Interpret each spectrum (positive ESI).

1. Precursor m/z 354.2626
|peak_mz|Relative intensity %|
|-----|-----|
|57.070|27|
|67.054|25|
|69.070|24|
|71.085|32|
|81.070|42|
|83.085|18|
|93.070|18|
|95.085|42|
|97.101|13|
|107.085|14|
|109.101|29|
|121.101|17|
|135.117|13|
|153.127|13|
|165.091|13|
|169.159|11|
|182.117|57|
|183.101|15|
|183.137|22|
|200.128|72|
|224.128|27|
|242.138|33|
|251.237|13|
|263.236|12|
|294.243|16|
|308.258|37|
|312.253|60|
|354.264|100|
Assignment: Tentatively the lipid FA 18:2;O amide of glycine (C20H35NO4, [M+H]+). Confidence 0.55. Eluted at 395 s.
Annotated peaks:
57.070 C4H9+
67.054 C5H7+
69.070 C5H9+
71.085 C5H11+
81.070 C6H9+
83.085 C6H11+
93.070 C7H9+
95.085 C7H11+
97.101 C7H13+
107.085 C8H11+
109.101 C8H13+
135.117 C10H15+
153.127 C10H17O+
165.091 C10H13O2+ (loss of C10H23NO2)
169.159 C11H21O+ (loss of C9H15NO3)
182.117 C10H16NO2+ (loss of C10H20O2)
183.101 C10H15O3+ (loss of C10H21NO)
183.137 C11H19O2+ (loss of C9H17NO2)
200.128 C10H18NO3+ (loss of C10H18O)
224.128 C12H18NO3+ (loss of C8H18O)
242.138 C12H20NO4+ (loss of C8H16)
251.237 C17H31O+ (loss of C3H5NO3)
263.236 C18H31O+ (loss of C2H5NO3)
294.243 C18H32NO2+ (loss of C2H4O2)
308.258 C19H34NO2+ (loss of CH2O2)
312.253 C18H34NO3+ (loss of C2H2O)
354.264 C20H36NO4+ (precursor)

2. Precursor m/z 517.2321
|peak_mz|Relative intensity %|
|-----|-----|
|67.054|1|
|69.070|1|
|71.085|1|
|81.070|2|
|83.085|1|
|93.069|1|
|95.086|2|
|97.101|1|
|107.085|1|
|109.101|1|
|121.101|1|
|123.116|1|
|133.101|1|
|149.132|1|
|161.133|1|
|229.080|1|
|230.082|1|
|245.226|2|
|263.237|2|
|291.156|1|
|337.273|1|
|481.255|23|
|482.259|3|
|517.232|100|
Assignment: Ion C27H39ClNaO6+, likely [M+Na]+ of C27H39ClO6; structure open. Confidence 0.80. Eluted at 398 s.
Annotated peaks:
67.054 C5H7+
81.070 C6H9+
95.086 C7H11+
109.101 C8H13+
123.116 C9H15+
245.226 C18H29+
263.237 C18H31O+
337.273 C21H37O3+ (loss of C6H2ClNaO3)
481.255 C27H38NaO6+ (loss of HCl)
517.232 C27H39ClNaO6+ (precursor)

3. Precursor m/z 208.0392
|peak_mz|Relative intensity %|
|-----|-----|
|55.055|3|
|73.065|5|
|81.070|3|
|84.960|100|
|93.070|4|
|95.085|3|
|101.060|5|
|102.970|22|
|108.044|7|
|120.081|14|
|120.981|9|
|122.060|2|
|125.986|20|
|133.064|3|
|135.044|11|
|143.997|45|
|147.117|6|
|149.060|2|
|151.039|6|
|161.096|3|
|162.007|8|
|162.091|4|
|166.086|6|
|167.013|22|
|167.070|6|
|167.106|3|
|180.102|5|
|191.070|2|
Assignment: Likely calcium adduct ion: CaC7H10N3O2+. This scan alone may not settle the call. Confidence 0.79. Eluted at 399 s.

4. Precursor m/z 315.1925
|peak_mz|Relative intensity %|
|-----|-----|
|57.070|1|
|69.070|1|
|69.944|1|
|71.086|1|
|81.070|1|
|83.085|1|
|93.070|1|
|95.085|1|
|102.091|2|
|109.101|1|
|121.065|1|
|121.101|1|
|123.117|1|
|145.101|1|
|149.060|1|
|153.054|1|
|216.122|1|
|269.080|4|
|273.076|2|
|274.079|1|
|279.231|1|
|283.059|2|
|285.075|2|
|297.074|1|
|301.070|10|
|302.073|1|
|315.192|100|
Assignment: Tentative composition C18H28NaO3+. This scan alone may not settle the call. Eluted at 399 s.

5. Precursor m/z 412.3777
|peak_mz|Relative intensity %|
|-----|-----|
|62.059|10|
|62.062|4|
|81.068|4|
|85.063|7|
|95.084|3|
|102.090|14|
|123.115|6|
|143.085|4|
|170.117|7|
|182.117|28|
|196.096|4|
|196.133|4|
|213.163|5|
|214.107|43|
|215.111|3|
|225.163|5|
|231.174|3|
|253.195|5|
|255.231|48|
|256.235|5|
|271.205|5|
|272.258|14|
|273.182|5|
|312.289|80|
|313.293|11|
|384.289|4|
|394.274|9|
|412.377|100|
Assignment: Tentative composition C25H50NO3+. Confidence 0.67. Eluted at 401 s.
Chance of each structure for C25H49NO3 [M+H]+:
CCCCCCCCCCCCCC(=O)OCCN1C(C)(C)CC(O)CC1(C)C (in silico): 15%
not listed: 85%
Annotated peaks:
143.085 C11H11+
170.117 C9H16NO2+
182.117 C10H16NO2+
196.133 C11H18NO2+
213.163 C16H21+ (loss of C9H29NO3)
255.231 C16H31O2+ (loss of C9H19NO)
272.258 C16H34NO2+ (loss of C9H16O)
312.289 C19H38NO2+ (loss of C6H12O)
412.377 C25H50NO3+ (precursor)

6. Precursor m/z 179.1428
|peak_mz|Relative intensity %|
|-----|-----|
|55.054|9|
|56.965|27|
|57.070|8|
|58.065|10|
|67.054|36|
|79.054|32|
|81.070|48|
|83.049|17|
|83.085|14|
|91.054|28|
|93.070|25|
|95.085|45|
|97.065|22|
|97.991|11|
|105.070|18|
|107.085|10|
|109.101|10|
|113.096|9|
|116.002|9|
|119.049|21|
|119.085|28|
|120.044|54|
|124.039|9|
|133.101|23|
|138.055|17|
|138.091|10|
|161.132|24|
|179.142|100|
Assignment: The ion is C12H19O+. Confidence 1.00. Eluted at 402 s.
Annotated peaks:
55.054 C4H7+ (loss of C8H12O)
57.070 C4H9+ (loss of C8H10O)
67.054 C5H7+ (loss of C7H12O)
79.054 C6H7+ (loss of C6H12O)
81.070 C6H9+ (loss of C6H10O)
83.049 C5H7O+ (loss of C7H12)
83.085 C6H11+ (loss of C6H8O)
91.054 C7H7+ (loss of C5H12O)
93.070 C7H9+ (loss of C5H10O)
95.085 C7H11+ (loss of C5H8O)
97.065 C6H9O+ (loss of C6H10)
105.070 C8H9+ (loss of C4H10O)
107.085 C8H11+ (loss of C4H8O)
109.101 C8H13+ (loss of C4H6O)
113.096 C7H13O+ (loss of C5H6)
119.085 C9H11+ (loss of C3H8O)
133.101 C10H13+ (loss of C2H6O)
161.132 C12H17+ (loss of H2O)
179.142 C12H19O+ (precursor)

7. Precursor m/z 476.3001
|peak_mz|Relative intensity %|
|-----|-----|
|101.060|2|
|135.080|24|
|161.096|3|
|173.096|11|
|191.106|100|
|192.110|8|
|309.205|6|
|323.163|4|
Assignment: [M+NH4]+ of C27H38O6, probably CCCCOCCOCC(O)COc1ccc(C(C)(C)c2ccc(OCC3CO3)cc2)cc1. Confidence 0.78. Eluted at 402 s.
Chance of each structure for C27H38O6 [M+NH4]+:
CCCCOCCOCC(O)COc1ccc(C(C)(C)c2ccc(OCC3CO3)cc2)cc1: 78%
not listed: 22%
Annotated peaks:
135.080 C9H11O+
173.096 C12H13O+
191.106 C12H15O2+
309.205 C18H29O4+ (loss of C9H13NO2)

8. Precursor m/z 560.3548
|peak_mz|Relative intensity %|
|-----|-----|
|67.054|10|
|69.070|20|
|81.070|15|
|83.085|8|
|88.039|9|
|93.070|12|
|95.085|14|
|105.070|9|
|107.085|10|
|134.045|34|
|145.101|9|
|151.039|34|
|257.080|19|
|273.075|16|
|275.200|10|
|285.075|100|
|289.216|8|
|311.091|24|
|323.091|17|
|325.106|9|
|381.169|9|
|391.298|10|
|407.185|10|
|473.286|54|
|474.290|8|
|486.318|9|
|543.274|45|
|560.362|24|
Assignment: Tentative composition C32H50NO7+. This scan alone may not settle the call. Confidence 0.65. Eluted at 403 s.
Annotated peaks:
67.054 C5H7+
69.070 C5H9+
81.070 C6H9+
83.085 C6H11+
88.039 C3H6NO2+
93.070 C7H9+
95.085 C7H11+
105.070 C8H9+
107.085 C8H11+
134.045 C4H8NO4+
145.101 C11H13+
151.039 C8H7O3+
257.080 C15H13O4+
273.075 C15H13O5+
275.200 C18H27O2+
285.075 C16H13O5+
289.216 C19H29O2+
391.298 C28H39O+ (loss of C4H11NO6)
560.362 C32H50NO7+ (precursor)

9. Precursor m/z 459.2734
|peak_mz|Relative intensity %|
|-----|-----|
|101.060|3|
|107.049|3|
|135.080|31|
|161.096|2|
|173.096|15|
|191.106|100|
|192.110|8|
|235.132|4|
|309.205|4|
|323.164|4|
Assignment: [M+H]+ of C27H38O6, probably CCCCOCCOCC(O)COc1ccc(C(C)(C)c2ccc(OCC3CO3)cc2)cc1. Confidence 0.71. Eluted at 403 s.
Chance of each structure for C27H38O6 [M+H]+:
CCCCOCCOCC(O)COc1ccc(C(C)(C)c2ccc(OCC3CO3)cc2)cc1: 71%
not listed: 29%
Annotated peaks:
135.080 C9H11O+
173.096 C12H13O+
191.106 C12H15O2+
235.132 C14H19O3+

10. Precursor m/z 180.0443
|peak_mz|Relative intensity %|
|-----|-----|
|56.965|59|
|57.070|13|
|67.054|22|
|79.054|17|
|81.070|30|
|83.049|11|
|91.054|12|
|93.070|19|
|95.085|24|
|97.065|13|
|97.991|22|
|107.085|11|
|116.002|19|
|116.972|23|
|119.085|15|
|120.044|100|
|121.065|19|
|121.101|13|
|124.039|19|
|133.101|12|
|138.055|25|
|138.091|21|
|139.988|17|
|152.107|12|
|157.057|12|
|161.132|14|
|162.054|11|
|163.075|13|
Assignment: By mass alone: 57.070 C4H9+. Eluted at 404 s.

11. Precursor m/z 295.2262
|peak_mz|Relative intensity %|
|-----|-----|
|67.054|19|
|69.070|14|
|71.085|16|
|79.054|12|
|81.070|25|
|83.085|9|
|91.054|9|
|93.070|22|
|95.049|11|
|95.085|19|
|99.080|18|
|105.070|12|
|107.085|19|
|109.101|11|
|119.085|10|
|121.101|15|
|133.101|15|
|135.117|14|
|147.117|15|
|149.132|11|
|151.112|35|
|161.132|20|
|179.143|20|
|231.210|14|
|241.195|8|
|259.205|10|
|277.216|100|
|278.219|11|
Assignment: Tentatively the lipid FA 18:3;O (C18H30O3, [M+H]+). Confidence 0.56. Eluted at 405 s.
Annotated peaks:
67.054 C5H7+
69.070 C5H9+
71.085 C5H11+
79.054 C6H7+
81.070 C6H9+
83.085 C6H11+
91.054 C7H7+
93.070 C7H9+
95.049 C6H7O+
95.085 C7H11+
99.080 C6H11O+ (loss of C12H20O2)
105.070 C8H9+ (loss of C10H22O3)
107.085 C8H11+ (loss of C10H20O3)
109.101 C8H13+ (loss of C10H18O3)
119.085 C9H11+ (loss of C9H20O3)
133.101 C10H13+ (loss of C8H18O3)
135.117 C10H15+ (loss of C8H16O3)
147.117 C11H15+ (loss of C7H16O3)
149.132 C11H17+ (loss of C7H14O3)
151.112 C10H15O+ (loss of C8H16O2)
161.132 C12H17+ (loss of C6H14O3)
179.143 C12H19O+ (loss of C6H12O2)
231.210 C17H27+ (loss of CH2O2 + H2O)
241.195 C18H25+ (loss of 3 H2O)
259.205 C18H27O+ (loss of 2 H2O)
277.216 C18H29O2+ (loss of H2O)

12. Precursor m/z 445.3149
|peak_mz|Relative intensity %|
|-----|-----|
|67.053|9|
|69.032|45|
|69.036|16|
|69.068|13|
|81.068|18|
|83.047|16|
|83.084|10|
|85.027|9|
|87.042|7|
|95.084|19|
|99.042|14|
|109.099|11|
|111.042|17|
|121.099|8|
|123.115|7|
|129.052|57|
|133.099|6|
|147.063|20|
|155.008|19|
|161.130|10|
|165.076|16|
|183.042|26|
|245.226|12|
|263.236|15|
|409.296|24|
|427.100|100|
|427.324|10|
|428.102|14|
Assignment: Tentative composition C24H45O7+. Another ion of the same compound would help confirm this. Much of the strong signal is not assigned to this ion. Eluted at 406 s.

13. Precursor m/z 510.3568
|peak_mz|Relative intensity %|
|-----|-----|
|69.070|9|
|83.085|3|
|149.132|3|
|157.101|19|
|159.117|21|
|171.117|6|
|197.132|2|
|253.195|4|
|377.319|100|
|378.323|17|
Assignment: Tentative composition C32H48NO4+. Confidence 0.88. Eluted at 407 s.
Annotated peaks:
69.070 C5H9+
157.101 C12H13+
159.117 C12H15+
171.117 C13H15+
253.195 C19H25+
377.319 C28H41+ (loss of C4H7NO4)

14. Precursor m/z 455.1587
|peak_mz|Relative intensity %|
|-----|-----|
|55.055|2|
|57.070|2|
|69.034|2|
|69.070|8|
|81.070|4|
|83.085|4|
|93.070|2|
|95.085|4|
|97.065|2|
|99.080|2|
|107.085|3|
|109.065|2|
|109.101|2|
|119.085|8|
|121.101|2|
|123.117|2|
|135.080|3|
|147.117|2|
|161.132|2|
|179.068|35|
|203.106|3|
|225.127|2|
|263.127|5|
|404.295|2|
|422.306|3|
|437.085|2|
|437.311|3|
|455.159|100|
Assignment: Tentative composition C24H29ClNaO5+. Confidence 0.63. Eluted at 408 s.
Annotated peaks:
55.055 C4H7+
57.070 C4H9+
69.034 C4H5O+
69.070 C5H9+
81.070 C6H9+
83.085 C6H11+
93.070 C7H9+
95.085 C7H11+
97.065 C6H9O+
99.080 C6H11O+
107.085 C8H11+
109.065 C7H9O+
109.101 C8H13+
119.085 C9H11+
123.117 C9H15+
135.080 C9H11O+
147.117 C11H15+
161.132 C12H17+
179.068 C8H12NaO3+
203.106 C13H15O2+
225.127 C16H17O+
263.127 C15H19O4+ (loss of C9H10ClNaO)
455.159 C24H29ClNaO5+ (precursor)

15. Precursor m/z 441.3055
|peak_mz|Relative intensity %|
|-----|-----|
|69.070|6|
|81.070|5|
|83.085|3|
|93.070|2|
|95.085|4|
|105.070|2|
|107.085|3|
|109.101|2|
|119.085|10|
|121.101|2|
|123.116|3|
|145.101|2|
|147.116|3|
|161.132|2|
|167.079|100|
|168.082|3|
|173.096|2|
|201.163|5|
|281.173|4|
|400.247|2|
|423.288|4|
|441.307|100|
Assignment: By mass alone: 119.085 C9H11+, 69.070 C5H9+. Ranked ion formulas (unconfirmed): C22H41N4O5+, score 0.09. Eluted at 409 s.

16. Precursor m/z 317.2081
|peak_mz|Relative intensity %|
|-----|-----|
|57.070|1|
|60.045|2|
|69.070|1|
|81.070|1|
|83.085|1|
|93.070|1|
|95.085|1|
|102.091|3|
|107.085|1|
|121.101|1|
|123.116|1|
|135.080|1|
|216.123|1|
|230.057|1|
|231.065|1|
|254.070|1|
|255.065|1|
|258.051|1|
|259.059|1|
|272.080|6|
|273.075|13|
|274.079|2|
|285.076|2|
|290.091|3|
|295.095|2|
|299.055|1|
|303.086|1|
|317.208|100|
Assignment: Tentative composition C18H30NaO3+. This scan alone may not settle the call. Eluted at 410 s.

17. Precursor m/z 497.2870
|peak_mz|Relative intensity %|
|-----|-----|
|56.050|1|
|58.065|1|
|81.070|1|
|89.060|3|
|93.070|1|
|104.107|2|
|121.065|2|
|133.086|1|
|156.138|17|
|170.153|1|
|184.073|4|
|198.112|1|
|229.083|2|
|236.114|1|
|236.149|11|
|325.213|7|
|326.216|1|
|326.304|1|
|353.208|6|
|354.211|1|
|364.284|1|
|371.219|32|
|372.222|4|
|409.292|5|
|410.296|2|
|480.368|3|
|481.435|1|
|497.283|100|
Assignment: By mass alone: 156.138 C9H18NO+, 121.065 C8H9O+, 104.107 C5H14NO+, 89.060 C4H9O2+. Eluted at 412 s.

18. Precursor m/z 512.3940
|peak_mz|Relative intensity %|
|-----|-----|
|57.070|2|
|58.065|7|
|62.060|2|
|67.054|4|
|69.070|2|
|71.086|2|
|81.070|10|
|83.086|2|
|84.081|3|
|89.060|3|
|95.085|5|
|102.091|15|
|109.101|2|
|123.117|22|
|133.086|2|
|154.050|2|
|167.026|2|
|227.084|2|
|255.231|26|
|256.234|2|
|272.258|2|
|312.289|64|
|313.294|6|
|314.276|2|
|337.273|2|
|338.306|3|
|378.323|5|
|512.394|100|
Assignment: Ion C29H54NO6+, likely [M+H]+ of C29H53NO6; structure open. Confidence 0.74. Eluted at 413 s.
Chance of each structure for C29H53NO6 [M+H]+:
CCCCCCCCCCCCCC(=O)OCCN1C(C)(C)CC(OC(=O)CCC(=O)O)CC1(C)C (in silico): 17%
not listed: 83%
Annotated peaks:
58.065 C3H8N+
67.054 C5H7+
81.070 C6H9+
84.081 C5H10N+
95.085 C7H11+
102.091 C5H12NO+
123.117 C9H15+
255.231 C16H31O2+
312.289 C19H38NO2+
338.306 C21H40NO2+ (loss of C8H14O4)
512.394 C29H54NO6+ (precursor)

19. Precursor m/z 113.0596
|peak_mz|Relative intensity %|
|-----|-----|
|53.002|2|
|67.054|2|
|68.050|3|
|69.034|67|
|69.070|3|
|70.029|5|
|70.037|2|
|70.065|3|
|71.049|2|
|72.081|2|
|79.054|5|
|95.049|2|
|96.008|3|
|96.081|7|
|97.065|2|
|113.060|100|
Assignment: Tentatively (Hydroxyethyl)methacrylate, C=C(C)C(=O)OCCO (C6H10O3, [M+H-H2O]+). Confidence 0.67. Eluted at 413 s.
Chance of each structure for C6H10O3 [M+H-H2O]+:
(Hydroxyethyl)methacrylate, C=C(C)C(=O)OCCO: 67%
not listed: 33%
Annotated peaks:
69.034 C4H5O+ (loss of C2H4O)
69.070 C5H9+ (loss of CO2)
113.060 C6H9O2+ (precursor)

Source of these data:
Organism or sample type: Alternaria
Mass spectrometer: Q Exactive
Sample: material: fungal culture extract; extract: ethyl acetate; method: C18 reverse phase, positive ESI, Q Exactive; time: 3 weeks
Data set: Chemical and Genetic Fungal Diversity
Keywords: LCMS, ALTERNARIA
Accession: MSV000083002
